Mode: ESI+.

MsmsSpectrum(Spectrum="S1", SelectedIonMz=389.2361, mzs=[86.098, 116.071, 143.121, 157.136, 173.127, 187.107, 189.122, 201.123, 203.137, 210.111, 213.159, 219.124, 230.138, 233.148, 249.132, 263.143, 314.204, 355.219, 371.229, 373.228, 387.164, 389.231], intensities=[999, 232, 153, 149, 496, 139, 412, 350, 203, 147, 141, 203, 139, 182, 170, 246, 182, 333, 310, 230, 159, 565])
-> Losses from the precursor: C2H5NO2 to 314.204. Retention time: 142 s.

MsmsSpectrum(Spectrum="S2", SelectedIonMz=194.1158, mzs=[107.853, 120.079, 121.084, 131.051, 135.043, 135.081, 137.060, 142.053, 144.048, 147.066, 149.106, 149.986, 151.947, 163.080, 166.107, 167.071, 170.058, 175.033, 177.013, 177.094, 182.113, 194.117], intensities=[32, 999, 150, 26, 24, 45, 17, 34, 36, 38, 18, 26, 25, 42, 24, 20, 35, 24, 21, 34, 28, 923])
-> Likely formula C11H15NO2 ([M+H]+, ion C11H16NO2+). This scan alone may not settle the call. Confidence 0.91. Retention time: 145 s.
Peak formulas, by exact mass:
  120.079: C8H10N+ (loss of C3H6O2)
  135.081: C9H11O+ (loss of C2H5NO)
  194.117: C11H16NO2+ (precursor)
Possible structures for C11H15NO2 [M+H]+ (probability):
  Ethyl L-phenylalanate, CCOC(=O)C(N)Cc1ccccc1 39%
  not listed 61%

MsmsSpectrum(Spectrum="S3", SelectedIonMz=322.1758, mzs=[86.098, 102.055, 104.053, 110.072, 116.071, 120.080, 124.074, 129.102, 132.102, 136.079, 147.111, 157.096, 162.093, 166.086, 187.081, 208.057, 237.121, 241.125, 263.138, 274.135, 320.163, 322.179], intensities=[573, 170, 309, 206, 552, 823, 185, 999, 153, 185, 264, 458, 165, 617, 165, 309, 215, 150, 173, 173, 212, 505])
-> Small ions: 147.111 C6H15N2O2+, 132.102 C6H14NO2+, 120.080 C8H10N+, 102.055 C4H8NO2+. Retention time: 146 s.

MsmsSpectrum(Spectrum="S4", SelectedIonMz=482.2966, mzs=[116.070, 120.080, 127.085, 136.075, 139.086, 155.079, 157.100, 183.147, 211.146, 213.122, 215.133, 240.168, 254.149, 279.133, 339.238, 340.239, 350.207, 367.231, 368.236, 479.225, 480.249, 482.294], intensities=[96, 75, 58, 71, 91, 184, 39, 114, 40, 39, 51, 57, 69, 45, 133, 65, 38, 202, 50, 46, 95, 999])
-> Likely formula C23H39N5O6 ([M+H]+, ion C23H40N5O6+). This scan alone may not settle the call. Confidence 0.82. Retention time: 147 s.
Peak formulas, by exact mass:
  116.070: C5H10NO2+
  120.080: C8H10N+
  136.075: C8H10NO+
  139.086: C7H11N2O+
  155.079: C5H9N5O+•
  157.100: C12H13+
  211.146: C16H19+
  213.122: C10H17N2O3+
  240.168: C12H22N3O2+
  254.149: C12H20N3O3+
  279.133: C14H19N2O4+
  339.238: C17H31N4O3+
  350.207: C18H28N3O4+
  367.231: C18H31N4O4+
  482.294: C23H40N5O6+ (precursor)

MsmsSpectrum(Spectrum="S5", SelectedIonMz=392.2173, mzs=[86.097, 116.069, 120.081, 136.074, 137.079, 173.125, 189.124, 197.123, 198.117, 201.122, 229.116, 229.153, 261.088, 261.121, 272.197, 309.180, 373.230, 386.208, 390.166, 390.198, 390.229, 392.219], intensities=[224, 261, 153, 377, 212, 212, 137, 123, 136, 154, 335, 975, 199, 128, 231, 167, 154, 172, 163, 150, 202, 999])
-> Likely formula C20H29N3O5 ([M+H]+, ion C20H30N3O5+). This scan alone may not settle the call. Confidence 0.71. Retention time: 147 s.
Peak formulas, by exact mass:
  86.097: C5H12N+
  116.069: C5H10NO2+
  120.081: C8H10N+
  136.074: C8H10NO+
  189.124: C8H17N2O3+
  201.122: C9H17N2O3+
  229.116: C10H17N2O4+
  229.153: C11H21N2O3+
  261.121: C14H17N2O3+
  309.180: C16H25N2O4+ (loss of C4H5NO)
  392.219: C20H30N3O5+ (precursor)
Possible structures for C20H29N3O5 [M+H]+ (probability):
  Tyr-Pro-Ile, CCC(C)C(NC(=O)C1CCCN1C(=O)C(N)Cc1ccc(O)cc1)C(=O)O 6%
  Tyr-Pro-Leu, CC(C)CC(NC(=O)C1CCCN1C(=O)C(N)Cc1ccc(O)cc1)C(=O)O 5%
  not listed 89%

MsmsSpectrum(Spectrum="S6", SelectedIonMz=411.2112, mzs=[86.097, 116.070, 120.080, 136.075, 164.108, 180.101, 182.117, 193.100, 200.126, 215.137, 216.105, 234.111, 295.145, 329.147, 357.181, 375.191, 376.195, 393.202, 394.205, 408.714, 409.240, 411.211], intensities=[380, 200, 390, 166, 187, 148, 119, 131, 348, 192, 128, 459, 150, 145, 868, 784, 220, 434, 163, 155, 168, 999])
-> Tentative formulas, best first: C20H31N2O7+ (81% of fragment height). If right, neutral C20H30N2O7, [M+H]+. Assuming C20H31N2O7+: peaks explained: 393.202 C20H29N2O6+, 375.191 C20H27N2O5+, 357.181 C20H25N2O4+, 329.147 C18H21N2O4+, 295.145 C18H19N2O2+, 234.111 C13H16NO3+, 215.137 C10H19N2O3+, 200.126 C10H18NO3+, 193.100 C15H13+, 182.117 C10H16NO2+, 180.101 C10H14NO2+, 136.075 C8H10NO+, 120.080 C8H10N+, 116.070 C5H10NO2+, 86.097 C5H12N+. Losses from the precursor: H2O to 393.202, 2 H2O to 375.191, 3 H2O to 357.181. Retention time: 147 s.

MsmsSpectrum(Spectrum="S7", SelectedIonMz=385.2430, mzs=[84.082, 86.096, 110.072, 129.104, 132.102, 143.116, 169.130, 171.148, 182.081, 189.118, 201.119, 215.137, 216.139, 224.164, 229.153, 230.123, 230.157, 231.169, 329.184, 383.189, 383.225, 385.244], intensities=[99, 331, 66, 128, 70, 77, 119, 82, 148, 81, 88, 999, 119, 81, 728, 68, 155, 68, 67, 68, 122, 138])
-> Likely formula C18H32N4O5 ([M+H]+, ion C18H33N4O5+). Confidence 0.87. Retention time: 149 s.
Peak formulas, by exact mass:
  84.082: C5H10N+
  86.096: C5H12N+
  110.072: C5H8N3+
  132.102: C6H14NO2+
  171.148: C9H19N2O+
  182.081: C9H12NO3+
  215.137: C10H19N2O3+
  224.164: C13H22NO2+
  229.153: C11H21N2O3+
  231.169: C11H23N2O3+
  385.244: C18H33N4O5+ (precursor)

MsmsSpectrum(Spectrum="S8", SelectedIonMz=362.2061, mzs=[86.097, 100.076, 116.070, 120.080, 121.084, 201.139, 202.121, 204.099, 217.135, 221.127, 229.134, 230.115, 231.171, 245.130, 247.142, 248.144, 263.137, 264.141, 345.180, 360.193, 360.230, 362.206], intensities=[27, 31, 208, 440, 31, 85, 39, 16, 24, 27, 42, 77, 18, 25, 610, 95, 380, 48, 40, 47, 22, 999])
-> Tentatively Val-Phe-Pro, CC(C)C(N)C(=O)NC(Cc1ccccc1)C(=O)N1CCCC1C(=O)O or a related isomer (C19H27N3O4, [M+H]+). Likely class: Carboxylic acids and derivatives. Confidence 0.52. Retention time: 150 s.
Peak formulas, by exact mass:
  86.097: C5H12N+
  100.076: C5H10NO+
  116.070: C5H10NO2+
  120.080: C8H10N+
  201.139: C13H17N2+
  202.121: C13H16NO+
  221.127: C12H17N2O2+
  229.134: C14H17N2O+
  230.115: C14H16NO2+
  247.142: C14H19N2O2+
  263.137: C14H19N2O3+ (loss of C5H9NO)
  345.180: C19H25N2O4+ (loss of NH3)
  362.206: C19H28N3O4+ (precursor)

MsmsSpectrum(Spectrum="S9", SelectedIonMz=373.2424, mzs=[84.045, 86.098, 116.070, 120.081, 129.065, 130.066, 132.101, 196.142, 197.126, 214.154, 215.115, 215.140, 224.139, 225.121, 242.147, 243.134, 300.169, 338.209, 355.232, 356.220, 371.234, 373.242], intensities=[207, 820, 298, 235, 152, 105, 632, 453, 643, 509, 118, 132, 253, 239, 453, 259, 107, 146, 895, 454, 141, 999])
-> Tentatively Gln-Leu-Ile, CCC(C)C(NC(=O)C(CC(C)C)NC(=O)C(N)CCC(N)=O)C(=O)O or a related isomer (C17H32N4O5, [M+H]+). Confidence 0.50. Retention time: 150 s.
Peak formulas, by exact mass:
  84.045: C4H6NO+
  116.070: C5H10NO2+
  120.081: C8H10N+
  129.065: C5H9N2O2+
  132.101: C6H14NO2+
  196.142: C10H18N3O+
  197.126: C10H17N2O2+
  214.154: C10H20N3O2+
  224.139: C11H18N3O2+
  242.147: C11H20N3O3+
  243.134: C11H19N2O4+
  300.169: C14H24N2O5+•
  355.232: C17H31N4O4+ (loss of H2O)
  373.242: C17H33N4O5+ (precursor)
Possible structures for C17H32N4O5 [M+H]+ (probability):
  Gln-Leu-Leu, CC(C)CC(NC(=O)C(CC(C)C)NC(=O)C(N)CCC(N)=O)C(=O)O 6%
  Gln-Ile-Leu, CCC(C)C(NC(=O)C(N)CCC(N)=O)C(=O)NC(CC(C)C)C(=O)O 4%
  Gln-Leu-Ile, CCC(C)C(NC(=O)C(CC(C)C)NC(=O)C(N)CCC(N)=O)C(=O)O 3%
  not listed 87%

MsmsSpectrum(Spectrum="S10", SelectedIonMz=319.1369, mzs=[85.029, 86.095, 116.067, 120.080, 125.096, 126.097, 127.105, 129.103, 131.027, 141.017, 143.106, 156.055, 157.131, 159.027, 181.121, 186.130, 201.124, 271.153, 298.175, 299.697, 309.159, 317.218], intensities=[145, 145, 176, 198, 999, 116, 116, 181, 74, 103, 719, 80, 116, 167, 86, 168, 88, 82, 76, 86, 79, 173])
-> Losses from the precursor: C6H8O6 to 143.106. Small ions: 120.080 C8H10N+, 85.029 C4H5O2+. Retention time: 150 s.

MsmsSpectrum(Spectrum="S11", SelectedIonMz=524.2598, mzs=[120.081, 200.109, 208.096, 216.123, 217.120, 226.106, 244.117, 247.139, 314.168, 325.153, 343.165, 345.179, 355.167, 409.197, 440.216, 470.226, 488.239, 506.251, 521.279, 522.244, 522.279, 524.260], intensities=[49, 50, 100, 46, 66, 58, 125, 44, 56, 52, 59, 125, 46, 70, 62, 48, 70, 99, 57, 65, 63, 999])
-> Tentative formulas, best first: C28H39NNaO7+ (86% of fragment height). If right, neutral C28H39NO7, [M+Na]+. Assuming C28H39NNaO7+: fragments: 506.251 C28H37NNaO6+, 355.167 C25H23O2+, 345.179 C22H26NaO2+, 343.165 C22H24NaO2+, 244.117 C11H18NO5+, 226.106 C11H16NO4+, 216.123 C10H18NO4+, 208.096 C11H14NO3+, 120.081 C8H10N+. Losses from the precursor: H2O to 506.251, 2 H2O to 488.239, 3 H2O to 470.226. Retention time: 150 s.

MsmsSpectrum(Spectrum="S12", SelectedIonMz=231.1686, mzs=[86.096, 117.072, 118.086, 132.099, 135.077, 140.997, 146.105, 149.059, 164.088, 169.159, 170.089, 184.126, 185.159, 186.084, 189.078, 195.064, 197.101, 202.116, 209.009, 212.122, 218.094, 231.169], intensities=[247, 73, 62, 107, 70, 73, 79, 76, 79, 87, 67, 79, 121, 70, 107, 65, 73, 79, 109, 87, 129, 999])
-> Tentative composition C11H23N2O3+. Retention time: 152 s.

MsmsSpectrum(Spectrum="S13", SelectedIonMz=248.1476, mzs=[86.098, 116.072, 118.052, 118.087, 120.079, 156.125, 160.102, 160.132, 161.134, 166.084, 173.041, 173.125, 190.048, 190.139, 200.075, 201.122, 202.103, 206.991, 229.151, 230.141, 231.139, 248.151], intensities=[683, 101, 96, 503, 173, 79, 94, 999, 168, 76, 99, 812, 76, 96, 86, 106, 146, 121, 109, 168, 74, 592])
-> Tentative composition C11H22NO5+. Retention time: 153 s.

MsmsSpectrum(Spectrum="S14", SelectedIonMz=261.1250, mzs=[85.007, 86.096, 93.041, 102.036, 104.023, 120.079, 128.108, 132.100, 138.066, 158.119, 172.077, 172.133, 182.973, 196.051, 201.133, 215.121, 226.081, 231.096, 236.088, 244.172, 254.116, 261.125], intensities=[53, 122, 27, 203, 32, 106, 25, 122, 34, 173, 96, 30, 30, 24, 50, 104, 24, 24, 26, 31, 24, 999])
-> Tentative composition C11H21N2O3S+. This scan alone may not settle the call. Confidence 0.77. Retention time: 153 s.
Peak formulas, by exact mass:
  86.096: C5H12N+
  102.036: C4H8NS+
  120.079: C8H10N+
  132.100: C6H14NO2+
  138.066: C8H10O2+•
  172.133: C9H18NO2+ (loss of C2H3NOS)
  215.121: C10H19N2OS+ (loss of CH2O2)
  261.125: C11H21N2O3S+ (precursor)

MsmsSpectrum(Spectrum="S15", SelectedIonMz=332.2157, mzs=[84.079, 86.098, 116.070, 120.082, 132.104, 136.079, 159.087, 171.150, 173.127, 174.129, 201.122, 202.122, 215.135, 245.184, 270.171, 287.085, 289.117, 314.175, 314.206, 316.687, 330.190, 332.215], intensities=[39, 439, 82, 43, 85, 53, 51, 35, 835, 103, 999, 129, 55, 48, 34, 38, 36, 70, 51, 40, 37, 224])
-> Likely formula C15H29N3O5 ([M+H]+, ion C15H30N3O5+). This scan alone may not settle the call. Confidence 0.89. Retention time: 154 s.
Peak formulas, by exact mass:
  116.070: C5H10NO2+
  173.127: C8H17N2O2+
  201.122: C9H17N2O3+
  202.122: C13H16NO+
  245.184: C12H25N2O3+ (loss of C3H5NO2)
  314.206: C15H28N3O4+ (loss of H2O)
  332.215: C15H30N3O5+ (precursor)

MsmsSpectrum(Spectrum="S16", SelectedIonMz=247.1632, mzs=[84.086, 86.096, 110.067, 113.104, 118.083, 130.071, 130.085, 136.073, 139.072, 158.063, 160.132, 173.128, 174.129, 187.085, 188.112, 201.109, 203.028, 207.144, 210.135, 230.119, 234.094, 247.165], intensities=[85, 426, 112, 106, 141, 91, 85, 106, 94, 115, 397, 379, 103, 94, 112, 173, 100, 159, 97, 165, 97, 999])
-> Tentative composition C11H23N2O4+. This scan alone may not settle the call. Retention time: 155 s.

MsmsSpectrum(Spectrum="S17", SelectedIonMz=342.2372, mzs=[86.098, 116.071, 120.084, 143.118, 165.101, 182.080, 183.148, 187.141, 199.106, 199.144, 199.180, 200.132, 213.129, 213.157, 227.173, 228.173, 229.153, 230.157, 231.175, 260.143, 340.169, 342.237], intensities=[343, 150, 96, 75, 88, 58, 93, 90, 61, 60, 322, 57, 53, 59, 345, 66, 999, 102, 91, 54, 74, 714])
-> Tentatively Ile-Leu-Pro, CCC(C)C(N)C(=O)NC(CC(C)C)C(=O)N1CCCC1C(=O)O or a related isomer (C17H31N3O4, [M+H]+). Confidence 0.51. Retention time: 155 s.
Peak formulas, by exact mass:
  116.071: C5H10NO2+
  143.118: C7H15N2O+
  165.101: C9H13N2O+
  182.080: C9H12NO3+
  183.148: C10H19N2O+
  199.106: C9H15N2O3+
  199.144: C10H19N2O2+
  199.180: C11H23N2O+
  227.173: C12H23N2O2+
  228.173: C16H22N+
  229.153: C11H21N2O3+
  342.237: C17H32N3O4+ (precursor)
Possible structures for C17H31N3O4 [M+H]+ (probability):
  Ile-Ile-Pro, CCC(C)C(N)C(=O)NC(C(=O)N1CCCC1C(=O)O)C(C)CC 7%
  Ile-Leu-Pro, CCC(C)C(N)C(=O)NC(CC(C)C)C(=O)N1CCCC1C(=O)O 6%
  not listed 87%

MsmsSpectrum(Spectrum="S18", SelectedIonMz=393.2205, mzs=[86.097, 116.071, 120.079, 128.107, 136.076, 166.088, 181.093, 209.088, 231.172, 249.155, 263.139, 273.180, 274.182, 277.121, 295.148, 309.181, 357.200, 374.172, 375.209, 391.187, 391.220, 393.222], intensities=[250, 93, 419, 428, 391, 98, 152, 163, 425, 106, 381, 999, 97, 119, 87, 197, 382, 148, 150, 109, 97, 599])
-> Tentative formulas, best first: C17H33N2O8+ (79% of fragment height). Losses from the precursor: H2O to 375.209, 2 H2O to 357.200. Small ions: 136.076 C8H10NO+, 128.107 C7H14NO+, 116.071 C5H10NO2+, 86.097 C5H12N+. Retention time: 156 s.

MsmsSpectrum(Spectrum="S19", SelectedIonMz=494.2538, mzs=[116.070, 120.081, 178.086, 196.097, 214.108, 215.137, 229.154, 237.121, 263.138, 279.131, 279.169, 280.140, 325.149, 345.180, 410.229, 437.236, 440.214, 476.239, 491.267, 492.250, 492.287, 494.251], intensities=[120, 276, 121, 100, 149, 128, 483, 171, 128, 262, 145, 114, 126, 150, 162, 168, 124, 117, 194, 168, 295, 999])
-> Small ions: 120.081 C8H10N+, 116.070 C5H10NO2+. Retention time: 156 s.

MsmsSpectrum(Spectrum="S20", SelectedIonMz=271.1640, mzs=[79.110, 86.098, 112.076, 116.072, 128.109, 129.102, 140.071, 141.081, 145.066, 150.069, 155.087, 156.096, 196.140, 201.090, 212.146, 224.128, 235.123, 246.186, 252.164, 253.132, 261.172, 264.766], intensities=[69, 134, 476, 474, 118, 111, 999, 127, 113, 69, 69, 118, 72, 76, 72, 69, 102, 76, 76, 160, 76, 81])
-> Tentative composition C13H23N2O4+. Confidence 0.59. Retention time: 157 s.
Peak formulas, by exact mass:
  112.076: C6H10NO+
  129.102: C6H13N2O+
  140.071: C7H10NO2+
  224.128: C12H18NO3+ (loss of CH5NO)

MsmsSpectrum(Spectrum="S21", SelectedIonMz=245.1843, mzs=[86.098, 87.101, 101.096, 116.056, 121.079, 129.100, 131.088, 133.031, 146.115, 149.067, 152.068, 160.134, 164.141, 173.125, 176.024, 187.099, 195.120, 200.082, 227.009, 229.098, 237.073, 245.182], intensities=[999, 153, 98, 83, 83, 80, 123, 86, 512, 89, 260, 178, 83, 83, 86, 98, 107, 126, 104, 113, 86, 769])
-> Unknown. Retention time: 158 s.

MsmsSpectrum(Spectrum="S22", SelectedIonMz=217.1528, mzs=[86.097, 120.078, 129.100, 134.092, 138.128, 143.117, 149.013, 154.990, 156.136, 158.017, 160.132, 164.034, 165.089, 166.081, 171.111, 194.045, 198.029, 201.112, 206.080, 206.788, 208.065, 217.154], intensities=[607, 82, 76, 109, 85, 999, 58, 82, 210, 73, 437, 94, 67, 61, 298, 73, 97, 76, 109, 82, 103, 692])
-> Likely formula C10H20N2O3 ([M+H]+, ion C10H21N2O3+). Confidence 0.86. Retention time: 158 s.
Peak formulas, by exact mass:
  86.097: C5H12N+
  129.100: C6H13N2O+ (loss of C4H8O2)
  138.128: C9H16N+ (loss of CH5NO3)
  143.117: C7H15N2O+ (loss of C3H6O2)
  160.132: C8H18NO2+ (loss of C2H3NO)
  171.111: C8H15N2O2+ (loss of C2H6O)
  217.154: C10H21N2O3+ (precursor)
Possible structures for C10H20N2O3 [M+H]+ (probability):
  ethyl 2-[(2-aminoacetyl)amino]-4-methylpentanoate, CCOC(=O)C(CC(C)C)NC(=O)CN 24%
  ethyl (2S,3S)-2-[(2-aminoacetyl)amino]-3-methylpentanoate, CCOC(=O)C(NC(=O)CN)C(C)CC (in silico) 4%
  not listed 72%

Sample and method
Sample origin: Mus musculus
Mass spectrometer: maXis
Preparation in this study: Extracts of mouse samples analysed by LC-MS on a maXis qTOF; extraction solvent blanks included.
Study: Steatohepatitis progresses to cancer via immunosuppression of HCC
